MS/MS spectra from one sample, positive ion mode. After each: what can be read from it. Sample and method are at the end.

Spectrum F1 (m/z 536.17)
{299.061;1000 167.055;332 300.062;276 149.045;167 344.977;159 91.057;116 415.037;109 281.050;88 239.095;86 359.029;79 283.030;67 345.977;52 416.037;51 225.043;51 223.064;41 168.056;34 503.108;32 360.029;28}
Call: Reads as siloxane background ion. (p = 0.95). Eluted at 11.9 min.

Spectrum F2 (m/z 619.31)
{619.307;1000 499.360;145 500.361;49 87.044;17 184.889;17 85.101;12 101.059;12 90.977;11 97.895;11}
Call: Low-mass fragments fit 87.044 C4H7O2+, 85.101 C6H13+. No confident formula. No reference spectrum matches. Eluted at 11.4 min.

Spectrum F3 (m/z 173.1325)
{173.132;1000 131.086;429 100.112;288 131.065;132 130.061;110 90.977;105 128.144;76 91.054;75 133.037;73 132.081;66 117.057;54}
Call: Low-mass fragments fit 131.086 C10H11+, 91.054 C7H7+. No confident formula. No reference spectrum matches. Eluted at 11.4 min.

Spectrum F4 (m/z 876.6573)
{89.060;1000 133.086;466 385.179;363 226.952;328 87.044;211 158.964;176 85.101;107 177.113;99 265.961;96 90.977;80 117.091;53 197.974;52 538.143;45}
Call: Low-mass fragments fit 133.086 C6H13O3+, 117.091 C6H13O2+, 89.060 C4H9O2+, 87.044 C4H7O2+, 85.101 C6H13+. No confident formula. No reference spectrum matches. Eluted at 11.8 min.

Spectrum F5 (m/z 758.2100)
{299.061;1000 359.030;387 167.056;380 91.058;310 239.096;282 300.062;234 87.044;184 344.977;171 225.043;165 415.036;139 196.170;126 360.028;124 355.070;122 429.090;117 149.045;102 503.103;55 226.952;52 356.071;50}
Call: Reads as siloxane background ion. (p = 0.95). Eluted at 11.5 min.

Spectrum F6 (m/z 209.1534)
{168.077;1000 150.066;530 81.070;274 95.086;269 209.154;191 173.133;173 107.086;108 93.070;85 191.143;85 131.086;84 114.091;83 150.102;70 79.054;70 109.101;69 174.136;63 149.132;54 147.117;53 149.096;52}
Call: Low-mass fragments fit 150.102 C8H12N3+, 149.132 C11H17+, 147.117 C11H15+, 109.101 C8H13+, 107.086 C8H11+, 95.086 C7H11+, 93.070 C7H9+, 81.070 C6H9+, 79.054 C6H7+. No confident formula. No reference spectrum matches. Eluted at 11.4 min.

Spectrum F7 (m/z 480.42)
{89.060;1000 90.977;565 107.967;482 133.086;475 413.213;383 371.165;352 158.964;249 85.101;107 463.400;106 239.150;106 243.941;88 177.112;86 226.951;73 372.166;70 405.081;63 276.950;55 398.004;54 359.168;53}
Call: Low-mass fragments fit 133.086 C6H13O3+, 89.060 C4H9O2+, 85.101 C6H13+. No confident formula. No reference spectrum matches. Eluted at 11.9 min.

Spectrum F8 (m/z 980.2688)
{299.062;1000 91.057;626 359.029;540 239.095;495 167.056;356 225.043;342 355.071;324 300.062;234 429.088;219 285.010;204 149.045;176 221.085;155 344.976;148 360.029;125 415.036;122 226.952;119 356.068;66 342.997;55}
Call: Reads as siloxane background ion. (p = 0.95). Eluted at 11.6 min.

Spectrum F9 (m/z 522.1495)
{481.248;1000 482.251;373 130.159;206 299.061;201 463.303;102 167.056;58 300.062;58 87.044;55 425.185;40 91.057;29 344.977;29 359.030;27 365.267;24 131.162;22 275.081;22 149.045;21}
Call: Reads as siloxane background ion. (p = 0.95). Eluted at 11.4 min.

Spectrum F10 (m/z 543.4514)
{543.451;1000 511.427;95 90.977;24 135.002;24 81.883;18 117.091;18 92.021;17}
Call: Low-mass fragments fit 117.091 C6H13O2+. No confident formula. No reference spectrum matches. Eluted at 11.6 min.

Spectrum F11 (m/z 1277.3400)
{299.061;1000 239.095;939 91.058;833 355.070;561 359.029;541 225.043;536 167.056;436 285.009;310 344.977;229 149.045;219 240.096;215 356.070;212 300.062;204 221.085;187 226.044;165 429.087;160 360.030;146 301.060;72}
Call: Reads as siloxane background ion. (p = 0.95). Eluted at 11.7 min.

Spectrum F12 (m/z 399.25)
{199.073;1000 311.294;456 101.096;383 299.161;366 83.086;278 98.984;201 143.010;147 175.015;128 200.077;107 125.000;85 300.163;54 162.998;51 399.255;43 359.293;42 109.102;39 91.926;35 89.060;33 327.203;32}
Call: Low-mass fragments fit 101.096 C6H13O+, 83.086 C6H11+. No confident formula. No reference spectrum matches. Eluted at 11.6 min.

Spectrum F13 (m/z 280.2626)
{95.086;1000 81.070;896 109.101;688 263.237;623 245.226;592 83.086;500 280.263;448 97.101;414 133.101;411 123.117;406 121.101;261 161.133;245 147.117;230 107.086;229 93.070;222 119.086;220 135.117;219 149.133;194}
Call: Low-mass fragments fit 149.133 C11H17+, 135.117 C10H15+, 123.117 C9H15+, 121.101 C9H13+, 109.101 C8H13+, 107.086 C8H11+, 97.101 C7H13+, 95.086 C7H11+, 93.070 C7H9+, 83.086 C6H11+, 81.070 C6H9+. No confident formula. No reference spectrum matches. Eluted at 11.4 min.

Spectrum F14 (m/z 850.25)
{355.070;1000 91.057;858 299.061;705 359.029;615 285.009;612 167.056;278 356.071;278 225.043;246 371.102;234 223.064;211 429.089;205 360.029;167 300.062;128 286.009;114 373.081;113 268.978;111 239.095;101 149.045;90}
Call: Reads as siloxane background ion. (p = 0.95). Eluted at 11.6 min.

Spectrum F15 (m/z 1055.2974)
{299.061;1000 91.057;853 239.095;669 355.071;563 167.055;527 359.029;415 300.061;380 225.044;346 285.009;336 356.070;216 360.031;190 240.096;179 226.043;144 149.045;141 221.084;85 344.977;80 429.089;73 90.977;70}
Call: Reads as siloxane background ion. (p = 0.95). Eluted at 12.1 min.

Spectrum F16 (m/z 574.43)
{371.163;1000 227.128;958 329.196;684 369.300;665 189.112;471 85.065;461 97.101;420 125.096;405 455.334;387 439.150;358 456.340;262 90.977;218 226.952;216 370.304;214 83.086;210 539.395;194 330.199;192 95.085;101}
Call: Low-mass fragments fit 97.101 C7H13+, 95.085 C7H11+, 85.065 C5H9O+, 83.086 C6H11+. No confident formula. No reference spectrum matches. Eluted at 11.8 min.

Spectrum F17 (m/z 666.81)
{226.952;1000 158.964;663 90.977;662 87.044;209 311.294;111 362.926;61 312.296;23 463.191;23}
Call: Reads as inorganic or metal-containing ion. (p = 0.80). Eluted at 12.2 min.

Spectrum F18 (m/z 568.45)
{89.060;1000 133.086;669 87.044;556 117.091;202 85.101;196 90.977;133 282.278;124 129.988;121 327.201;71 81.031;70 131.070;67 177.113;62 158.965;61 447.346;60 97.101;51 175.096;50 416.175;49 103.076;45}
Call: Low-mass fragments fit 97.101 C7H13+, 89.060 C4H9O2+, 87.044 C4H7O2+, 85.101 C6H13+. No confident formula. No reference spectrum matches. Eluted at 11.5 min.

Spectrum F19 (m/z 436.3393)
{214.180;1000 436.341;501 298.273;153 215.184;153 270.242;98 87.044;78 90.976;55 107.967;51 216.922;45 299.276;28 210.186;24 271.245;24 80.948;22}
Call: Low-mass fragments fit 87.044 C4H7O2+. No confident formula. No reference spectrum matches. Eluted at 11.4 min.

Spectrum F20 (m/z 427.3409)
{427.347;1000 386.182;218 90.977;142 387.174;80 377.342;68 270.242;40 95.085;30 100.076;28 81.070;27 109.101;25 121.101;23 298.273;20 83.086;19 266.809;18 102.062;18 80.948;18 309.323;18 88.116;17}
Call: Low-mass fragments fit 121.101 C9H13+, 109.101 C8H13+, 100.076 C5H10NO+, 95.085 C7H11+, 83.086 C6H11+, 81.070 C6H9+. No confident formula. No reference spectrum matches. Eluted at 11.6 min.

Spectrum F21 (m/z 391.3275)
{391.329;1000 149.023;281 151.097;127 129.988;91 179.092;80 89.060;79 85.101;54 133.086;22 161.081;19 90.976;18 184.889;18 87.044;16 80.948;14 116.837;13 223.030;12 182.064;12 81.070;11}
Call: Low-mass fragments fit 133.086 C6H13O3+, 89.060 C4H9O2+, 87.044 C4H7O2+, 85.101 C6H13+. No confident formula. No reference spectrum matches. Eluted at 11.5 min.

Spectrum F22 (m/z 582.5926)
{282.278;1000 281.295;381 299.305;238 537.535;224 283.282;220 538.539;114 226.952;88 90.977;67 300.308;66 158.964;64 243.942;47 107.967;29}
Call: No confident formula. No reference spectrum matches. Eluted at 11.5 min.

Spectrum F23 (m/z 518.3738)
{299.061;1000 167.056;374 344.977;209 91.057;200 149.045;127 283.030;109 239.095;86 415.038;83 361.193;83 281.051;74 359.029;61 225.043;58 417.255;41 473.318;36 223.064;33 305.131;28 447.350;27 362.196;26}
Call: Reads as siloxane background ion. (p = 0.95). Eluted at 11.9 min.

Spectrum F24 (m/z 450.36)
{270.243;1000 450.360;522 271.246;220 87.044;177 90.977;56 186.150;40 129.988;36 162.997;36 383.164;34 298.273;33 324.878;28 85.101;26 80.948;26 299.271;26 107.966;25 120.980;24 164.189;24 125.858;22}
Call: Low-mass fragments fit 87.044 C4H7O2+. No confident formula. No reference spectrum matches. Eluted at 11.6 min.

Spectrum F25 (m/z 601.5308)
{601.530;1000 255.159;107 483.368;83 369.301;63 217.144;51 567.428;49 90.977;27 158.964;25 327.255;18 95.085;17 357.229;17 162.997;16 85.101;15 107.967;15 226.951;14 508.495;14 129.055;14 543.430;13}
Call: Low-mass fragments fit 129.055 C6H9O3+, 95.085 C7H11+, 85.101 C6H13+. No confident formula. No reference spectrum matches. Eluted at 12.2 min.

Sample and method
Source given for the study: environmental samples
Acquired on: Q Exactive
Preparation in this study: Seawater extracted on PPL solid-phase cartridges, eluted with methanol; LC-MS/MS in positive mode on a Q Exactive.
Method: positive mode
Extract: PPL solid-phase extraction
Material: seawater dissolved organic matter
Project: Marine DOM Hawaii K-Bay Survey
